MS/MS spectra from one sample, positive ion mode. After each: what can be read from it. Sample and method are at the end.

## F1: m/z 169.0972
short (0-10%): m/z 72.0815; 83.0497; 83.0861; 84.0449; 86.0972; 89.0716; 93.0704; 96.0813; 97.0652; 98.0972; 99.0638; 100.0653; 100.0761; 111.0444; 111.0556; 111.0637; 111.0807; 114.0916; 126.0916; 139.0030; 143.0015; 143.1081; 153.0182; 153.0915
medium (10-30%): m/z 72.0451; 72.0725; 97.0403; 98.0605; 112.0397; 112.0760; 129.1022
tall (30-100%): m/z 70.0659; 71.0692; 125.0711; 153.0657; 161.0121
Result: C8H13N2O2+; most likely C8H12N2O2 as [M+H]+. No structure assigned. Estimated probability 0.80. It comes off at 5.3 min.
Peak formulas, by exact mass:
  70.0659 C4H8N+
  72.0451 C3H6NO+
  72.0815 C4H10N+
  83.0497 C5H7O+
  84.0449 C4H6NO+
  86.0972 C5H12N+
  89.0716 C3H9N2O+
  93.0704 C7H9+
  96.0813 C6H10N+
  97.0403 C4H5N2O+
  97.0652 C6H9O+
  98.0605 C5H8NO+
  98.0972 C6H12N+
  100.0761 C5H10NO+
  111.0444 C6H7O2+
  111.0556 C5H7N2O+
  111.0807 C7H11O+
  112.0397 C5H6NO2+
  112.0760 C6H10NO+
  114.0916 C6H12NO+
  125.0711 C6H9N2O+
  126.0916 C7H12NO+
  153.0657 C7H9N2O2+
Ranked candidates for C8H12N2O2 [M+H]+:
  9% N-prop-2-enoylpyrrolidine-2-carboxamide, C=CC(=O)NC(=O)C1CCCN1
  5% Cyclo(-Ala-Pro), CC1N=C(O)C2CCCN2C1=O
  86% other

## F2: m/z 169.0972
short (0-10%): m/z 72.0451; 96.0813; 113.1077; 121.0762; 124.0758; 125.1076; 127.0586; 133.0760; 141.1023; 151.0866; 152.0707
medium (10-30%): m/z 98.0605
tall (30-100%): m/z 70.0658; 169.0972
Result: [M+H]+ of C8H12N2O2, probably Cyclo(-Ala-Pro), CC1N=C(O)C2CCCN2C1=O. Likely class: Carboxylic acids and derivatives. Estimated probability 0.71. It comes off at 5.7 min.
Peak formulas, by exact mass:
  70.0658 C4H8N+ pyrrolinium (proline/pyrrolidine immonium)
  72.0451 C3H6NO+
  96.0813 C6H10N+
  98.0605 C5H8NO+
  141.1023 C7H13N2O+
  151.0866 C8H11N2O+
  169.0972 C8H13N2O2+ precursor
Ranked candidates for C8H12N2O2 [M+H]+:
  71% Cyclo(-Ala-Pro), CC1N=C(O)C2CCCN2C1=O
  29% other

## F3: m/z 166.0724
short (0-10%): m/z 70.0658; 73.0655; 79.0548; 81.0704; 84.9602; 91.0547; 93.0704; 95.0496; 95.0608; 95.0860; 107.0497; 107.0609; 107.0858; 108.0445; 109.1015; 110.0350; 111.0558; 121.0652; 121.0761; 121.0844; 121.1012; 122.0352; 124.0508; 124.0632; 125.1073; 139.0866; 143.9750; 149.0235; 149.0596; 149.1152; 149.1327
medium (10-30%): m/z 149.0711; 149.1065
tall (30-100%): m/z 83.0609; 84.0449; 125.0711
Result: By mass alone: 125.0711 C6H9N2O+, 83.0609 C4H7N2+. It comes off at 4.7 min.

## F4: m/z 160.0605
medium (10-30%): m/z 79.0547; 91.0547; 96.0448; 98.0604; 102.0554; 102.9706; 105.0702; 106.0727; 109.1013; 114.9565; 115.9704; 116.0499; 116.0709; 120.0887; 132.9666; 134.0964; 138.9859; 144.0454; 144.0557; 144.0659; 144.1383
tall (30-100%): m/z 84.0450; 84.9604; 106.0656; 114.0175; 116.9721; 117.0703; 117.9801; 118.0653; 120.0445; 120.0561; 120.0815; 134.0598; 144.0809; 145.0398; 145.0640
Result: The ion is C6H10NO4+. A better scan would help confirm this. Some main peaks are unassigned, so the spectrum may be mixed. It comes off at 5.4 min.

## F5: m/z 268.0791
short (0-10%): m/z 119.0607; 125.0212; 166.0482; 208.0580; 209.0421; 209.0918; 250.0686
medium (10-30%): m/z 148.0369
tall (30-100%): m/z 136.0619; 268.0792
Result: By mass alone: 136.0619 C5H6N5+, 119.0607 C7H7N2+. Possible markers: 136.0619 (protonated adenine). It comes off at 5.4 min.

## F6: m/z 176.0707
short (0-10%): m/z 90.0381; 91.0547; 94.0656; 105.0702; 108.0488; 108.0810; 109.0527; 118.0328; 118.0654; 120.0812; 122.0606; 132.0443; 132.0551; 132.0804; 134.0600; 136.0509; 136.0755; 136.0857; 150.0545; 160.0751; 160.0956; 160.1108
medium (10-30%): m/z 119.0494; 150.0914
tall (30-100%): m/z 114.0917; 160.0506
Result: The ion is C10H10NO2+. A better scan would help confirm this. Some main peaks are unassigned, so the spectrum may be mixed. It comes off at 5.7 min.

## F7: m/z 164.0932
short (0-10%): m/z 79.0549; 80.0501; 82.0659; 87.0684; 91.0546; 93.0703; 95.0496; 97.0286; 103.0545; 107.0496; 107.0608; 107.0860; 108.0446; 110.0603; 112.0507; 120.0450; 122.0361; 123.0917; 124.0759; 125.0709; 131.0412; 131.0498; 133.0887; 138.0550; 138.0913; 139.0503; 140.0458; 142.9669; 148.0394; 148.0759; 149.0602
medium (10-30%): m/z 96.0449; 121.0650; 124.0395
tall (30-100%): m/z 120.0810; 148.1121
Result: By mass alone: 124.0759 C7H10NO+, 121.0650 C8H9O+, 120.0810 C8H10N+, 103.0545 C8H7+, 96.0449 C5H6NO+. Possible markers: 120.0810 (phenylalanine immonium). It comes off at 5.3 min.

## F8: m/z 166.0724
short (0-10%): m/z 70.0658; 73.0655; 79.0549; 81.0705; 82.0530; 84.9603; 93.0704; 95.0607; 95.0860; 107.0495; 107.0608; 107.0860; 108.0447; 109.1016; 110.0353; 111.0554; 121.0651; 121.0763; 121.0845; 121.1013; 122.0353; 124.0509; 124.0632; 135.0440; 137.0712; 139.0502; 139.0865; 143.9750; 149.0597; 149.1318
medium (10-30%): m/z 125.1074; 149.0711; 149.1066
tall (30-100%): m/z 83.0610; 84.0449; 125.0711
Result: Best ion formula, uncertain: C6H8N5O+. The call may need more than this one scan. Some main peaks are unassigned, so the spectrum may be mixed. It comes off at 4.8 min.

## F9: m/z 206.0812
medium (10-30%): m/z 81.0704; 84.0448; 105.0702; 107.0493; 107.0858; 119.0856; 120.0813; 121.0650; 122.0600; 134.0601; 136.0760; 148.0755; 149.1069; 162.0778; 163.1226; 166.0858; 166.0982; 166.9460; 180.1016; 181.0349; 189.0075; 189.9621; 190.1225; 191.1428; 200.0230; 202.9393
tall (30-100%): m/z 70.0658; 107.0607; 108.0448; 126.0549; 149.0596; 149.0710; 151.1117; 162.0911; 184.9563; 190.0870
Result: The ion is C11H12NO3+. A better scan would help confirm this. It comes off at 5.1 min.

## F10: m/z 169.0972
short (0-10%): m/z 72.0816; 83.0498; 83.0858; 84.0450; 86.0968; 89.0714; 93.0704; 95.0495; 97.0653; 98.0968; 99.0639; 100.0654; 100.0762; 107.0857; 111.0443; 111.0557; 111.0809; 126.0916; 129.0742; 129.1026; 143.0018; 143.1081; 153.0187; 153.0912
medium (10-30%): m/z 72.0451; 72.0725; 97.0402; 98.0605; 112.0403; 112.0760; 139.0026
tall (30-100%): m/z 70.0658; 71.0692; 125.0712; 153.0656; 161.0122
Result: C8H13N2O2+; most likely C8H12N2O2 as [M+H]+. No structure assigned. Estimated probability 0.80. It comes off at 5.3 min.
Peak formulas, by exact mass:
  70.0658 C4H8N+
  72.0451 C3H6NO+
  72.0816 C4H10N+
  83.0498 C5H7O+
  83.0858 C6H11+
  84.0450 C4H6NO+
  86.0968 C5H12N+
  89.0714 C3H9N2O+
  93.0704 C7H9+
  95.0495 C6H7O+
  97.0402 C4H5N2O+
  97.0653 C6H9O+
  98.0605 C5H8NO+
  98.0968 C6H12N+
  100.0762 C5H10NO+
  111.0443 C6H7O2+
  111.0557 C5H7N2O+
  111.0809 C7H11O+
  112.0403 C5H6NO2+
  112.0760 C6H10NO+
  125.0712 C6H9N2O+
  126.0916 C7H12NO+
  153.0656 C7H9N2O2+
Ranked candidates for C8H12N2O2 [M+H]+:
  9% N-prop-2-enoylpyrrolidine-2-carboxamide, C=CC(=O)NC(=O)C1CCCN1
  5% Cyclo(-Ala-Pro), CC1N=C(O)C2CCCN2C1=O
  86% other

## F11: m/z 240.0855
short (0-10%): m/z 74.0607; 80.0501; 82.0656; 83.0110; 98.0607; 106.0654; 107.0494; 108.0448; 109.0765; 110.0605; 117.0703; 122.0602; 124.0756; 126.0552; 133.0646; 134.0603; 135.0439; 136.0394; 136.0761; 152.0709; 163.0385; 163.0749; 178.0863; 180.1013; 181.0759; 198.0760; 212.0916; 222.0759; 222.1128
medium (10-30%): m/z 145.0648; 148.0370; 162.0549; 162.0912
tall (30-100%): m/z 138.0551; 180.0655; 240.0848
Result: Mass differences fit C2H4O2 to 180.0655. By mass alone: 162.0912 C10H12NO+, 152.0709 C8H10NO2+, 138.0551 C7H8NO2+, 126.0552 C6H8NO2+, 110.0605 C6H8NO+, 107.0494 C7H7O+. It comes off at 5.5 min.

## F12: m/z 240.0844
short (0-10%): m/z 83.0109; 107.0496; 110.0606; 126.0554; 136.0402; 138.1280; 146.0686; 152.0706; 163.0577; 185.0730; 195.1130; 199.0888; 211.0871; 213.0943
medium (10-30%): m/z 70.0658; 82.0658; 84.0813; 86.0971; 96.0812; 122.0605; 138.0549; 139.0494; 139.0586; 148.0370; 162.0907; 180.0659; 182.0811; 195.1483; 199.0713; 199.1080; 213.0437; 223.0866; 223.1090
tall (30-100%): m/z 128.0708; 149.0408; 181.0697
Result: Best ion formula, uncertain: C9H15NNaO5+. This ion alone may not settle the call. Estimated probability 0.72. It comes off at 5.4 min.
Peak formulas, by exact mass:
  70.0658 C4H8N+
  82.0658 C5H8N+
  83.0109 C2H4NaO2+
  84.0813 C5H10N+
  86.0971 C5H12N+
  96.0812 C6H10N+
  107.0496 C7H7O+
  110.0606 C6H8NO+
  122.0605 C7H8NO+
  126.0554 C6H8NO2+
  128.0708 C6H10NO2+
  136.0402 C7H6NO2+
  138.0549 C7H8NO2+
  148.0370 C6H7NNaO2+
  152.0706 C8H10NO2+
  180.0659 C9H10NO3+
  182.0811 C9H12NO3+

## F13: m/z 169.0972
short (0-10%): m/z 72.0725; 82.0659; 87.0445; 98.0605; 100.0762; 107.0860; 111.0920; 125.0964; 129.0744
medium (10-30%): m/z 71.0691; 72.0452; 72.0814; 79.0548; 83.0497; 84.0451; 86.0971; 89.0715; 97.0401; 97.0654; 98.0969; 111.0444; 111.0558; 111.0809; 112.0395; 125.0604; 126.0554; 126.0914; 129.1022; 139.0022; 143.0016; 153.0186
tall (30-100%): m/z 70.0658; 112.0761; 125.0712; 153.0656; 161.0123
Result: C8H13N2O2+; most likely C8H12N2O2 as [M+H]+. No structure assigned. Estimated probability 0.78. It comes off at 5.2 min.
Peak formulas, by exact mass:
  70.0658 C4H8N+
  72.0452 C3H6NO+
  72.0814 C4H10N+
  79.0548 C6H7+
  82.0659 C5H8N+
  83.0497 C5H7O+
  84.0451 C4H6NO+
  86.0971 C5H12N+
  87.0445 C4H7O2+
  89.0715 C3H9N2O+
  97.0401 C4H5N2O+
  97.0654 C6H9O+
  98.0605 C5H8NO+
  98.0969 C6H12N+
  100.0762 C5H10NO+
  111.0444 C6H7O2+
  111.0558 C5H7N2O+
  111.0809 C7H11O+
  111.0920 C6H11N2+
  112.0395 C5H6NO2+
  112.0761 C6H10NO+
  125.0604 C7H9O2+
  125.0712 C6H9N2O+
  126.0554 C6H8NO2+
  126.0914 C7H12NO+
  153.0656 C7H9N2O2+
Ranked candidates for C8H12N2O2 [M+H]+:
  9% N-prop-2-enoylpyrrolidine-2-carboxamide, C=CC(=O)NC(=O)C1CCCN1
  5% Cyclo(-Ala-Pro), CC1N=C(O)C2CCCN2C1=O
  86% other

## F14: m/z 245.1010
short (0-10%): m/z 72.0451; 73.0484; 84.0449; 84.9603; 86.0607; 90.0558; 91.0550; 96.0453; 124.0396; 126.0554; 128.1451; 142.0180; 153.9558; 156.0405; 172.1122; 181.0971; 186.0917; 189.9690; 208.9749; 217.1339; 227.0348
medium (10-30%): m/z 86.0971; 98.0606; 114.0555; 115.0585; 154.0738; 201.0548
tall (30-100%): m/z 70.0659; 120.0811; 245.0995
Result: By mass alone: 126.0554 C6H8NO2+, 124.0396 C6H6NO2+, 120.0811 C8H10N+, 114.0555 C5H8NO2+, 98.0606 C5H8NO+, 84.0449 C4H6NO+. Possible markers: 120.0811 (phenylalanine immonium). It comes off at 4.8 min.

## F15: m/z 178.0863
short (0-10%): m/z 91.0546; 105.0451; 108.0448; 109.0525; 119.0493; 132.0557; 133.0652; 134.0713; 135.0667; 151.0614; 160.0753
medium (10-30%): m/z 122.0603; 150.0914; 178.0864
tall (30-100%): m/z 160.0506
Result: C10H12NO2+; most likely C10H11NO2 as [M+H]+. No structure assigned. It comes off at 4.9 min.

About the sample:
Sample origin: Streptomyces sp. 11-1-2
Mass spectrometer: Q Exactive
Sample metadata: medium: yeast extract-malt extract-starch agar; genotype: wild type; strain: 11-1-2; material: agar culture ethyl acetate extract; time: 14 days
Data set: Metabolomics of plant pathogen Streptomyces sp. 11-1-2
